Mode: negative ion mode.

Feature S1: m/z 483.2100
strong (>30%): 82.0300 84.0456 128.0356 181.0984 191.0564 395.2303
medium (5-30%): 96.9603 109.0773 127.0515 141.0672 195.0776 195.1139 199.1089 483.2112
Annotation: Low-mass fragments fit 128.0356 C5H6NO3-, 127.0515 C5H7N2O2-, 109.0773 C6H9N2-, 84.0456 C4H6NO-, 82.0300 C4H4NO-. Tentative formulas, best first: C21H31N4O9- (88% of fragment height). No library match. CE 27.5.

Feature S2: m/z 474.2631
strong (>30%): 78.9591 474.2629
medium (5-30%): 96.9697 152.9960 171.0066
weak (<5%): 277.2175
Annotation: Tentatively GP-NAE 18:3, CCC=CCC=CCC=CCCCCCCCC(=O)NCCOP(=O)(O)OCC(O)CO or a related isomer (C23H42NO7P, [M-H]-). Likely class: Glycerophospholipids. Estimated probability 0.58. CE 27.5.
Possible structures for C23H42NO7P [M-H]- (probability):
- 0.58 GP-NAE 18:3, CCC=CCC=CCC=CCCCCCCCC(=O)NCCOP(=O)(O)OCC(O)CO
- 0.06 CCC=CCC=CCC=CCCCCCCCC(=O)C(CN)OP(=O)(O)OCC(O)CO
- 0.36 something else

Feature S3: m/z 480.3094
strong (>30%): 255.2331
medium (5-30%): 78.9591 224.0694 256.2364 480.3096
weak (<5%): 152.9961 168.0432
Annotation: Ion C23H47NO7P-, likely [M-H]- of C23H48NO7P; structure open. Likely class: Glycerophospholipids. Estimated probability 0.99. CE 27.5.
Possible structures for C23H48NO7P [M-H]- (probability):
- 0.30 CCCCCCCCCCCCCCCC(=O)OCC(O)COP(=O)(O)OCCN(C)C
- 0.70 something else

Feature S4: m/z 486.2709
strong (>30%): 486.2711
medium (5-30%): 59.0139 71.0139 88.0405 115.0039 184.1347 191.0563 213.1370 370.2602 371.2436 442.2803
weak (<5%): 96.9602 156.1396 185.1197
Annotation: Tentative composition C24H40NO9-. Estimated probability 0.76. CE 27.5.

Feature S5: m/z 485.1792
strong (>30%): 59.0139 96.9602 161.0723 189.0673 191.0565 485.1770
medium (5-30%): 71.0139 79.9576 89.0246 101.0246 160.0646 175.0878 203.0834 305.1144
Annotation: Low-mass fragments fit 101.0246 C4H5O3-, 89.0246 C3H5O3-, 71.0139 C3H3O2-, 59.0139 C2H3O2-. Often a marker: 89.0246 (lactate); isomers are possible. Tentative formulas, best first: C22H33N2O6S2- (94% of fragment height). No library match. CE 27.5.

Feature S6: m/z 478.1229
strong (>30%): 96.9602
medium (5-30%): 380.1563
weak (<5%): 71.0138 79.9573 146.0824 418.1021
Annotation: No formula scored well. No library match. CE 27.5.

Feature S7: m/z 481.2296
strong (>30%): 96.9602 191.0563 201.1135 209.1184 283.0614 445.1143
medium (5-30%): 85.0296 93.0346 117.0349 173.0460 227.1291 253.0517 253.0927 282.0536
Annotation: Tentative composition C21H37O12-. Estimated probability 0.81. CE 27.5.

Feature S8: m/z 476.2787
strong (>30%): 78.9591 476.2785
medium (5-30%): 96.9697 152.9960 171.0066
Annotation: [M-H]- of C23H44NO7P; probably GP-NAE 18:2, CCCCCC=CCC=CCCCCCCCC(=O)NCCOP(=O)(O)OCC(O)CO or a near isomer. Likely class: Glycerophospholipids. Estimated probability 0.78. CE 27.5.
Possible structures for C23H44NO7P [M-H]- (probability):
- 0.78 GP-NAE 18:2, CCCCCC=CCC=CCCCCCCCC(=O)NCCOP(=O)(O)OCC(O)CO
- 0.22 something else

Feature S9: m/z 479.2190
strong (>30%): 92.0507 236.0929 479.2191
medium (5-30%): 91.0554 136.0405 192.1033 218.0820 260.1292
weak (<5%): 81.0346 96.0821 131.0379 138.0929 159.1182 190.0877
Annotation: Low-mass fragments fit 159.1182 C12H15-, 92.0507 C6H6N-, 91.0554 C7H7-, 81.0346 C5H5O-. Tentative formulas, best first: C27H31N2O6- (93% of fragment height). The first would be C27H32N2O6 as [M-H]-. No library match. CE 27.5.

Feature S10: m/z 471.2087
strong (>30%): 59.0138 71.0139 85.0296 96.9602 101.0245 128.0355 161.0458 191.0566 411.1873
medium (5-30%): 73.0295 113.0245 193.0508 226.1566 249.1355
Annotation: Losses from the precursor: C2H4O2 to 411.1873. Ion C19H35O13-, likely [M+CH3COO]- of C17H32O11; structure open. Estimated probability 0.83. CE 27.5.

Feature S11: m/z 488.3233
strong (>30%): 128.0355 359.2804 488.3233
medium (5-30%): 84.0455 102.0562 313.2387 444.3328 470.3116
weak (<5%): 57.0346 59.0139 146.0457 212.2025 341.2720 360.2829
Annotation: Losses from the precursor: C5H7NO3 to 359.2804. Tentative composition C25H46NO8-. Estimated probability 0.65. CE 27.5.

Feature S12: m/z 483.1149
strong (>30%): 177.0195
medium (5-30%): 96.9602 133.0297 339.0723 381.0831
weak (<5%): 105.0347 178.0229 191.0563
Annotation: Tentatively CC(O)(CC(=O)O)CC(=O)OCC1OC(Oc2cc3ccc(=O)oc3cc2O)C(O)C(O)C1O or a related isomer (C21H24O13, [M-H]-). Likely class: Coumarins and derivatives. Estimated probability 0.52. CE 27.5.
Possible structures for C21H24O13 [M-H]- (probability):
- 0.35 CC(O)(CC(=O)O)CC(=O)OCC1OC(Oc2cc3ccc(=O)oc3cc2O)C(O)C(O)C1O
- 0.65 something else

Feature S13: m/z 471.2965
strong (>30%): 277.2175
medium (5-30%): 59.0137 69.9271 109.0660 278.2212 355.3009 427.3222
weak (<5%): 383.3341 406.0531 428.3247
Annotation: Low-mass fragments fit 109.0660 C7H9O-, 59.0137 C2H3O2-. Tentative formulas, best first: C25H43O8- (48% of fragment height). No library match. CE 27.5.

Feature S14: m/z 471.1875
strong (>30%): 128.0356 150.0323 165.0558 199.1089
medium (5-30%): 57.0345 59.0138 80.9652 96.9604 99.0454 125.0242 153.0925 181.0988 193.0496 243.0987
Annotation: Composition C22H31O11-; not identified further. CE 27.5.

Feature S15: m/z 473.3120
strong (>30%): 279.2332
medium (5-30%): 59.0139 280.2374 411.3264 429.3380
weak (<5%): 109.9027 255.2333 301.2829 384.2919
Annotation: Tentative composition C25H45O8-. Estimated probability 0.69. CE 27.5.
Possible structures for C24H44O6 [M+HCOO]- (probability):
- 0.15 CCCCCC=CCC=CCCCCCCCC(=O)OCC(O)COCC(O)CO (in silico)
- 0.85 something else

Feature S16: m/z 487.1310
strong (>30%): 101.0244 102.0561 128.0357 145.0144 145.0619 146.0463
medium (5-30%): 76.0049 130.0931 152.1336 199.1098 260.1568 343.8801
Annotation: Low-mass fragments fit 146.0463 C5H8NO4-, 145.0619 C5H9N2O3-, 145.0144 C5H5O5-, 102.0561 C4H8NO2-, 101.0244 C4H5O3-. Tentative formulas, best first: C30H19N2O5- (77% of fragment height). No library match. CE 27.5.

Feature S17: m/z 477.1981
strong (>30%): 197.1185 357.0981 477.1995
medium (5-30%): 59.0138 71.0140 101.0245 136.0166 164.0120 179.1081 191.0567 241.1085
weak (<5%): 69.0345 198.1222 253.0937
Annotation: Low-mass fragments fit 101.0245 C4H5O3-, 71.0140 C3H3O2-, 59.0138 C2H3O2-. No formula scored well. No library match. CE 27.5.

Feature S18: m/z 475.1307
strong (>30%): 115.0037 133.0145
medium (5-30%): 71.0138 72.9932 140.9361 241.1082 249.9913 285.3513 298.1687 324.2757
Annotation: Tentative composition C16H27O16-. Estimated probability 0.51. CE 27.5.

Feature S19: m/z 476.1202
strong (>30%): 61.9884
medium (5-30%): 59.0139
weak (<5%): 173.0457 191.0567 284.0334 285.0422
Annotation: Low-mass fragments fit 59.0139 C2H3O2-. Tentative formulas, best first: C23H26NO6S2- (92% of fragment height). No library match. CE 27.5.

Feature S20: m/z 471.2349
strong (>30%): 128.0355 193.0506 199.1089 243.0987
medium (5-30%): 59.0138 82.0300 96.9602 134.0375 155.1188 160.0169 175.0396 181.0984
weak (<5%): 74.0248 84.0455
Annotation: Low-mass fragments fit 128.0355 C5H6NO3-, 82.0300 C4H4NO-, 59.0138 C2H3O2-. Tentative formulas, best first: C22H35N2O9- (81% of fragment height). The first would be C22H36N2O9 as [M-H]-. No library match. CE 27.5.

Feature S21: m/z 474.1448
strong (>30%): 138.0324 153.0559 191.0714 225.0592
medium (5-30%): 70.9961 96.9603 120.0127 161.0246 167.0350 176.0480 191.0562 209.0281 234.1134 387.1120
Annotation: Low-mass fragments fit 153.0559 C8H9O3-. Tentative formulas, best first: C20H28NO10S- (91% of fragment height). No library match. CE 27.5.

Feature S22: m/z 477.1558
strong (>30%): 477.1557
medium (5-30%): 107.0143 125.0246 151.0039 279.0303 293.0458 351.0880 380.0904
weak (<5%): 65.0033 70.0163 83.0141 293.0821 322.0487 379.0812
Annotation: Tentative composition C27H25O8-. Estimated probability 0.59. CE 27.5.

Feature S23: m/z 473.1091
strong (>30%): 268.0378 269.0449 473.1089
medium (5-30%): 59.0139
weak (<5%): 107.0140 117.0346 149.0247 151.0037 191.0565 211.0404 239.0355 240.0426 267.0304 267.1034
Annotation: [M-H]- of C23H22O11; probably Apigenin 7-O-(6''-O-acetylglucoside), CC(=O)OCC1OC(Oc2cc(O)c3c(=O)cc(-c4ccc(O)cc4)oc3c2)C(O)C(O)C1O or a near isomer. Likely class: Flavonoids. Estimated probability 0.82. CE 27.5.
Possible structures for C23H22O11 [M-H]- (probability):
- 0.09 CC(=O)OCC1OC(Oc2ccc(-c3cc(=O)c4c(O)cc(O)cc4o3)cc2)C(O)C(O)C1O (in silico)
- 0.08 Apigenin 7-O-(6''-O-acetylglucoside), CC(=O)OCC1OC(Oc2cc(O)c3c(=O)cc(-c4ccc(O)cc4)oc3c2)C(O)C(O)C1O
- 0.83 something else

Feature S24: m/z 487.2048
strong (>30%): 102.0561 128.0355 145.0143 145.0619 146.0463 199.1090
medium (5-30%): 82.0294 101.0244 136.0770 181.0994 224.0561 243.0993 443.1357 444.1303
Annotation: Low-mass fragments fit 146.0463 C5H8NO4-, 145.0619 C5H9N2O3-, 145.0143 C5H5O5-, 128.0355 C5H6NO3-, 102.0561 C4H8NO2-. Tentative formulas, best first: C20H31N4O10- (72% of fragment height). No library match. CE 27.5.

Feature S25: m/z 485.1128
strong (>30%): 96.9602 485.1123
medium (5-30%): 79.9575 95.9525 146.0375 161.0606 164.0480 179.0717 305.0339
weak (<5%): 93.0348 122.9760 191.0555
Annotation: Tentative composition C21H25O11S-. Estimated probability 0.51. CE 27.5.

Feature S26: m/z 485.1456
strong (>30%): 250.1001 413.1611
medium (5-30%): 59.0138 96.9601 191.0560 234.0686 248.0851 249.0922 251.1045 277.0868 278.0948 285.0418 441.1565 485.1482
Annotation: Losses from the precursor: CO2 to 441.1565. Low-mass fragments fit 59.0138 C2H3O2-. No formula scored well. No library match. CE 27.5.

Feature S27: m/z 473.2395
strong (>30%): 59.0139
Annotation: Tentative composition C23H37O10-. Estimated probability 0.88. CE 27.5.

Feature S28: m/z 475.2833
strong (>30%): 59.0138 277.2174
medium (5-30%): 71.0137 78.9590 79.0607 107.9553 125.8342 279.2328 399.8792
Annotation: Low-mass fragments fit 71.0137 C3H3O2-, 59.0138 C2H3O2-. Tentative formulas, best first: C24H44O7P- (71% of fragment height). The first would be C24H45O7P as [M-H]-. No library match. CE 27.5.

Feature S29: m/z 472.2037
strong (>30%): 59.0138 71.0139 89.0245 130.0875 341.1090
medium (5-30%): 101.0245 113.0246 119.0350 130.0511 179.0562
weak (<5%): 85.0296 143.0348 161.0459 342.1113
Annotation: Low-mass fragments fit 130.0875 C6H12NO2-, 119.0350 C4H7O4-, 89.0245 C3H5O3-, 71.0139 C3H3O2-, 59.0138 C2H3O2-. Often a marker: 89.0245 (lactate); isomers are possible. No formula scored well. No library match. CE 27.5.

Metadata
Study organism: Juncus setchuensis
Instrument: Q Exactive
Project: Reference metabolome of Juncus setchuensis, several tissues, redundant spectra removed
